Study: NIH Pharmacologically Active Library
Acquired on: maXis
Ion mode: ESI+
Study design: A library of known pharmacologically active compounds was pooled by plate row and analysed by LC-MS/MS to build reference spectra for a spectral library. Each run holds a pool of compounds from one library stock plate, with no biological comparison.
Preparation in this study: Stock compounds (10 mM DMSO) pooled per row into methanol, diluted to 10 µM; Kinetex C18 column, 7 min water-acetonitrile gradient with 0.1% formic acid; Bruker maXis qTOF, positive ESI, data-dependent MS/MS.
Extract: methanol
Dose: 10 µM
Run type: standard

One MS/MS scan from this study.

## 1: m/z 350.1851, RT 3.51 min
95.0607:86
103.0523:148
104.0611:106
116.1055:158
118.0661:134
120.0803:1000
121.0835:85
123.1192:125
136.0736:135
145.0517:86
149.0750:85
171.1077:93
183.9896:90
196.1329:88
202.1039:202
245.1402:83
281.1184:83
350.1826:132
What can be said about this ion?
Tentatively Nc1ccc(CCN2CCN(c3cccc(C(F)(F)F)c3)CC2)cc1 (C19H22F3N3, [M+H]+). Class: Diazinanes. (p = 0.68).
Fragment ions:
95.0607 = C5H7N2+
103.0523 = C8H7+
104.0611 = C3H7FN3+
118.0661 = C8H8N+
120.0803 = C8H10N+
149.0750 = C10H10F+
202.1039 = C13H13FN+
350.1826 = C19H23F3N3+ precursor
Candidates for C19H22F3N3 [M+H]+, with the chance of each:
Nc1ccc(CCN2CCN(c3cccc(C(F)(F)F)c3)CC2)cc1: 0.68
Nc1ccccc1CCN1CCN(c2cccc(C(F)(F)F)c2)CC1: 0.04
something else: 0.28
